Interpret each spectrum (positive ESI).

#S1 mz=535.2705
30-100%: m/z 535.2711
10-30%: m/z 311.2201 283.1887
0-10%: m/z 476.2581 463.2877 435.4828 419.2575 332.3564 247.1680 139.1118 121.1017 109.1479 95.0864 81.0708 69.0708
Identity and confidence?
Candidate ion formulas, none certain: C27H44NaO7S+, score 0.61. If right, neutral C27H44O7S, [M+Na]+. If C27H44NaO7S+: fragments: 311.2201 C16H32NaO4+, 283.1887 C14H28NaO4+, 247.1680 C14H24NaO2+, 139.1118 C9H15O+, 121.1017 C9H13+, 95.0864 C7H11+, 81.0708 C6H9+, 69.0708 C5H9+. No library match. tR 403 s.

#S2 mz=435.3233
30-100%: m/z 435.3237 [C23H48O5P+ (precursor)]
10-30%: m/z 309.2411 169.0265 [C4H10O5P+] 113.0003 [CH6O4P+]
0-10%: m/z 371.0235 174.8226 150.0438 127.8888 95.0859 [C7H11+]
Which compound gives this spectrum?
Ion formula probably C23H48O5P+. tR 410 s.
Chance of each structure for C23H47O5P [M+H]+: [(1S,2R)-2-hexadecoxycyclohexyl] methyl hydrogen phosphate, CCCCCCCCCCCCCCCCOC1CCCCC1OP(=O)(O)OC (0.43); not listed (0.57)

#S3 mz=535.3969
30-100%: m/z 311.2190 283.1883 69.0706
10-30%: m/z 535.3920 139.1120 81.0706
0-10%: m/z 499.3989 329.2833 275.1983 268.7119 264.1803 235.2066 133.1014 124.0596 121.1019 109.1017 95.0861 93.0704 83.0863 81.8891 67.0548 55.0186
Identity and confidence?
Fragments with one fitting formula: 139.1120 C9H15O+, 133.1014 C10H13+, 121.1019 C9H13+, 109.1017 C8H13+, 95.0861 C7H11+, 93.0704 C7H9+, 83.0863 C6H11+, 81.0706 C6H9+, 69.0706 C5H9+, 67.0548 C5H7+, 55.0186 C3H3O+. Formula: undetermined. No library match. tR 411 s.

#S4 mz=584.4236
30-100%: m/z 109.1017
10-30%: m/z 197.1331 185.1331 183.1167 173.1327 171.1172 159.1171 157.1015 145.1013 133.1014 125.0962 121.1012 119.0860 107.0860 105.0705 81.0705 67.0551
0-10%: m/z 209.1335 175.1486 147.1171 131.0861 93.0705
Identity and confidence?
Fragments with one fitting formula: 173.1327 C13H17+, 171.1172 C13H15+, 159.1171 C12H15+, 157.1015 C12H13+, 147.1171 C11H15+, 145.1013 C11H13+, 133.1014 C10H13+, 131.0861 C10H11+, 125.0962 C8H13O+, 121.1012 C9H13+, 119.0860 C9H11+, 109.1017 C8H13+, 107.0860 C8H11+, 105.0705 C8H9+, 93.0705 C7H9+, 81.0705 C6H9+. Formula: undetermined. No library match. tR 413 s.

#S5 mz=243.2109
30-100%: m/z 243.2109 [C18H27+ (precursor)] 233.9002
10-30%: m/z 238.8785 228.8947 210.8841 173.1329 [C13H17+ (loss of C5H10)] 161.1329 [C12H17+ (loss of C6H10)] 159.1169 [C12H15+ (loss of C6H12)] 145.1017 [C11H13+ (loss of C7H14)] 131.0858 [C10H11+] 116.9723
0-10%: m/z 201.1642 [C15H21+ (loss of C3H6)] 187.1486 [C14H19+ (loss of C4H8)] 147.1170 [C11H15+ (loss of C7H12)] 135.1167 [C10H15+] 133.9749 133.1012 [C10H13+] 121.1013 [C9H13+] 115.9645 105.0704 [C8H9+] 95.0861 [C7H11+] 81.0705 [C6H9+]
What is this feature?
Ion formula probably C18H27+. Another ion of the same compound would help confirm this. tR 415 s.

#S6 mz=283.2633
30-100%: m/z 73.0292 [C3H5O2+]
10-30%: m/z 283.2634 [C18H35O2+ (precursor)] 55.0187 [C3H3O+]
0-10%: m/z 97.1017 95.0861 [C7H11+] 83.0862 [C6H11+] 81.0706 [C6H9+] 71.0864 [C5H11+] 69.0707 [C5H9+] 57.0707 [C4H9+]
What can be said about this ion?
Likely formula C18H34O2 ([M+H]+, ion C18H35O2+). Class: Fatty Acyls. tR 422 s.

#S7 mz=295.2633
30-100%: m/z 263.2372 [C18H31O+ (loss of CH4O)] 245.2266 [C18H29+ (loss of CH6O2)] 149.1327 [C11H17+] 109.1017 [C8H13+] 97.1018 [C7H13+] 95.0861 [C7H11+] 83.0862 [C6H11+] 81.0706 [C6H9+] 69.0706 [C5H9+]
10-30%: m/z 161.1325 [C12H17+] 147.1169 [C11H15+] 135.1169 [C10H15+] 133.1014 [C10H13+] 123.1171 [C9H15+] 121.1015 [C9H13+] 119.0859 [C9H11+] 111.1172 [C8H15+] 107.0861 [C8H11+] 93.0705 [C7H9+] 67.0550 [C5H7+] 57.0707 [C4H9+] 55.0551 [C4H7+]
Annotation?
Likely formula C19H34O2 ([M+H]+, ion C19H35O2+). tR 430 s.

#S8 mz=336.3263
30-100%: m/z 336.3262 [C22H42NO+ (precursor)]
10-30%: m/z 98.0608 [C5H8NO+] 72.0816 [C4H10N+]
0-10%: m/z 309.2489 286.1121 254.1412 237.0598 177.7814 140.1071 [C8H14NO+] 55.0550 [C4H7+]
Which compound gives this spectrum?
Likely formula C22H41NO ([M+H]+, ion C22H42NO+). Class: Pyrrolidines. tR 432 s.

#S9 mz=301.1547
30-100%: m/z 301.1544 [C17H21N2O3+ (precursor)]
10-30%: m/z 273.1607 [C16H21N2O2+ (loss of CO)]
0-10%: m/z 227.1179 [C14H15N2O+ (loss of C3H6O2)] 214.1468 [C14H18N2+•] 161.1611 68.0162 55.0319 52.9723
Identity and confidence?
Likely formula C17H20N2O3 ([M+H]+, ion C17H21N2O3+). tR 436 s.

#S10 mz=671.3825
30-100%: m/z 308.2949 [C20H38NO+]
10-30%: m/z 318.0534 [C16H13ClNO4+] 286.0266 [C15H9ClNO3+]
0-10%: m/z 671.3831 [C38H56ClN2O6+ (precursor)] 414.1501 364.0932 346.0866 309.2640 309.2318 308.2589 [C19H34NO2+]
Which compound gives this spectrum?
Likely formula C38H55ClN2O6 ([M+H]+, ion C38H56ClN2O6+). tR 437 s.
Chance of each structure for C38H55ClN2O6 [M+H]+: CCCCCCCCC=CCCCCCCCC(=O)NCCOCc1nc(C)c(C(=O)OC)c(-c2ccccc2Cl)c1C(=O)OCC (in silico) (0.20); not listed (0.80)

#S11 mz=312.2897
30-100%: m/z 271.2636 [C17H35O2+ (loss of C2H3N)]
10-30%: m/z 103.0759 [C5H11O2+] 71.0863 [C5H11+] 57.0708 [C4H9+]
0-10%: m/z 274.1398 146.1798 136.0187 131.1079 117.0915 [C6H13O2+] 97.1016 [C7H13+] 95.0865 85.1018 [C6H13+] 83.0862 [C6H11+] 81.0708 55.0549
Best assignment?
Ion formula probably C19H38NO2+. tR 444 s.

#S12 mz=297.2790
30-100%: m/z 265.2530 [C18H33O+ (loss of CH4O)] 247.2422 [C18H31+ (loss of CH6O2)] 163.1482 [C12H19+] 149.1327 [C11H17+] 135.1170 [C10H15+] 121.1015 [C9H13+] 111.1174 [C8H15+] 109.1017 [C8H13+] 107.0859 [C8H11+] 97.1017 [C7H13+] 95.0860 [C7H11+] 93.0704 [C7H9+] 85.1019 [C6H13+] 83.0862 [C6H11+] 81.0706 [C6H9+] 71.0862 [C5H11+] 69.0706 [C5H9+] 57.0708 [C4H9+] 55.0551 [C4H7+]
10-30%: m/z 177.1640 125.0966 [C8H13O+] 97.0653 [C6H9O+]
Which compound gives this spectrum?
Tentatively the lipid FA 18:1 methyl ester (C19H36O2, [M+H]+). tR 444 s.

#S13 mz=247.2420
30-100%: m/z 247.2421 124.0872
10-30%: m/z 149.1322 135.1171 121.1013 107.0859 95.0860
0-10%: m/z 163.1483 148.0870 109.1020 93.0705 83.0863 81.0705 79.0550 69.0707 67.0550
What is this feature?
Ion formula C18H31+; adduct and structure open. tR 447 s.

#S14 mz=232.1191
30-100%: m/z 232.1204 [C11H14N5O+ (precursor)] 150.0663 [C7H8N3O+ (loss of C4H6N2)] 148.0870 [C8H10N3+ (loss of C3H4N2O)] 83.0611 [C4H7N2+]
10-30%: m/z 107.0606 [C6H7N2+]
0-10%: m/z 190.0980 124.0873 [C6H10N3+]
What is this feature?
Likely formula C11H13N5O ([M+H]+, ion C11H14N5O+). This scan alone may not settle the call. tR 448 s.

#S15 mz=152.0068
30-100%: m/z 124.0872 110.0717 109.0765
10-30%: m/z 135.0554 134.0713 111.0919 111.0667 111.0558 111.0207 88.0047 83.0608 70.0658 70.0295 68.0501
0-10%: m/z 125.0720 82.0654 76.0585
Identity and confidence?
Ion formula probably C3H3N3NaO3+. Another ion of the same compound would help confirm this. tR 451 s.

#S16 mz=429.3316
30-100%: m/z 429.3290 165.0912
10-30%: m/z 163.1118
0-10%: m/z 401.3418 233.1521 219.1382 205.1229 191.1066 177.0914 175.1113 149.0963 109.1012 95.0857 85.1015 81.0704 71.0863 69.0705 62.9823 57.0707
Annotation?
Fragments with one fitting formula: 149.0963 C10H13O+, 71.0863 C5H11+. Candidate ion formulas, none certain: C23H45N2O5+, score 0.13. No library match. tR 470 s.

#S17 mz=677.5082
30-100%: m/z 677.5092 [C37H70N2NaO7+ (precursor)]
10-30%: m/z 590.4731 435.2833 [C22H40N2NaO5+] 348.2517 [C19H35NNaO3+] 128.0323 [C3H7NNaO3+]
0-10%: m/z 351.2202 [C23H29NO2+•] 248.1271 [C12H19NNaO3+] 173.1551 [C10H21O2+] 92.8878 59.0499 [C3H7O+] 54.9147
Which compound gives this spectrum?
Likely formula C37H70N2O7 ([M+Na]+, ion C37H70N2NaO7+). tR 472 s.
Chance of each structure for C37H70N2O7 [M+Na]+: CC(C)CCCCCCCCCCCC(=O)OC(CCCCCCCCCCCC(C)C)CC(=O)NCC(=O)NC(CO)C(=O)O (0.44); NAGlySer 15:0/17:0, CCCCCCCCCCCCCCC(=O)OC(CCCCCCCC)CCCCCCCC(=O)NCC(=O)NC(CO)C(=O)O (0.16); CCCC(C)CCCCCCCCCC(CC(=O)NCC(=O)NC(CO)C(=O)O)OC(=O)CCCCCCCCCCCC(C)C (0.05); not listed (0.35)

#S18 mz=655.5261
30-100%: m/z 395.2902 308.2591 [C19H34NO2+] 280.2634 145.0608 [C5H9N2O3+] 106.0503 [C3H8NO3+]
10-30%: m/z 413.3014 [C22H41N2O5+] 326.2694 [C19H36NO3+] 251.2362 233.2261 121.1013 [C9H13+] 97.1017 [C7H13+] 95.0861 [C7H11+] 83.0861 [C6H11+] 81.0705 [C6H9+] 69.0706 [C5H9+] 60.0451 [C2H6NO+]
0-10%: m/z 330.2657 [C18H36NO4+] 298.2737 163.0709 149.1334 [C11H17+] 135.1167 [C10H15+] 116.0351 [C4H6NO3+]
What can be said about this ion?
Likely formula C37H70N2O7 ([M+H]+, ion C37H71N2O7+). tR 474 s.
Chance of each structure for C37H70N2O7 [M+H]+: CC(C)CCCCCCCCCCCC(=O)OC(CCCCCCCCCCCC(C)C)CC(=O)NCC(=O)NC(CO)C(=O)O (0.30); NAGlySer 15:0/17:0, CCCCCCCCCCCCCCC(=O)OC(CCCCCCCC)CCCCCCCC(=O)NCC(=O)NC(CO)C(=O)O (0.03); not listed (0.67)

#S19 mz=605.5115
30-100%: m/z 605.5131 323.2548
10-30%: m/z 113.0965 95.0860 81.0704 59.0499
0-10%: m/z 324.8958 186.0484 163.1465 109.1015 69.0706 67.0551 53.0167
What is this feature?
Fragments with one fitting formula: 113.0965 C7H13O+, 109.1015 C8H13+, 95.0860 C7H11+, 81.0704 C6H9+, 69.0706 C5H9+, 67.0551 C5H7+, 59.0499 C3H7O+. Formula: undetermined. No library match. tR 487 s.

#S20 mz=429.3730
30-100%: m/z 165.0913 [C10H13O2+]
10-30%: m/z 309.2643 177.0911 [C11H13O2+] 163.1121 [C11H15O+] 71.0862 [C5H11+] 57.0707 [C4H9+]
0-10%: m/z 412.1002 384.8493 232.9334 175.1114 [C12H15O+] 149.0966 [C10H13O+] 123.1184 97.1024 [C7H13+] 85.1020 [C6H13+]
Annotation?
Ion formula probably C29H49O2+. Class: Prenol lipids. tR 489 s.
Chance of each structure: Cc1c(C)c2c(c(C)c1O)CCC(C)(C=CCC(C)CCCC(C)CCCC(C)C)O2 as [M+H]+ (0.20); 13-hydroxy-alpha-tocopherol, Cc1c(C)c2c(c(C)c1O)CCC(C)(CCCC(C)CCCC(C)CCCC(C)CO)O2 as [M+H-H2O]+ (0.04); Cc1c(C)c2c(c(C)c1O)CCC(C)(CCCC(C)CCCC(C)CCCC(C)(C)O)O2 as [M+H-H2O]+ (0.03); Cc1c(C)c2c(c(C)c1O)CCC(C)(CCCC(C)CCCC(C)CCC1CC1C)O2 as [M+H]+ (0.03); not listed (0.70)

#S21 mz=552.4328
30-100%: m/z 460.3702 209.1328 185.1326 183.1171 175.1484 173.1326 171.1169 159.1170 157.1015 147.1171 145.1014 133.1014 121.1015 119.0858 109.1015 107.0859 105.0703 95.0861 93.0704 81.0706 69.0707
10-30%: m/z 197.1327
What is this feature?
Fragments with one fitting formula: 173.1326 C13H17+, 171.1169 C13H15+, 159.1170 C12H15+, 157.1015 C12H13+, 147.1171 C11H15+, 145.1014 C11H13+, 133.1014 C10H13+, 121.1015 C9H13+, 119.0858 C9H11+, 109.1015 C8H13+, 107.0859 C8H11+, 105.0703 C8H9+, 95.0861 C7H11+, 93.0704 C7H9+, 81.0706 C6H9+, 69.0707 C5H9+. Formula: undetermined. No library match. tR 489 s.

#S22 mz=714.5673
30-100%: m/z 430.2942 355.2636 [C24H35O2+] 337.2536 [C24H33O+] 309.2575
10-30%: m/z 319.2419 309.2899 245.1544 [C16H21O2+] 227.1442 [C16H19O+] 215.1800 [C16H23+] 213.1639 [C16H21+] 209.1349 201.1649 [C15H21+] 199.1486 [C15H19+] 159.1177 [C12H15+] 149.1331 [C11H17+] 145.1010 [C11H13+] 107.0861 [C8H11+] 81.0705 [C6H9+]
0-10%: m/z 161.1323 [C12H17+] 147.1178 [C11H15+] 125.0967 [C8H13O+] 76.0401 [C2H6NO2+]
What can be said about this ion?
Ion formula C44H76NO6+; adduct and structure open. Class: Steroids and steroid derivatives. tR 494 s.

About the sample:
Organism: Homo sapiens
Acquired on: Q Exactive
Study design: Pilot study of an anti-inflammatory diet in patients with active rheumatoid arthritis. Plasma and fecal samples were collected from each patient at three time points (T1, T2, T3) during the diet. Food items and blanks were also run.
Sample: treatment: anti-inflammatory diet; time: visit T1; extract: methanol-water (1:1); material: feces; clinical group: rheumatoid arthritis; method: C18 reverse phase, ESI positive, Q Exactive
Dataset: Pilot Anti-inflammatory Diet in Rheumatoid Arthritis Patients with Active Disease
Tags: rheumatoid arthritis, diet
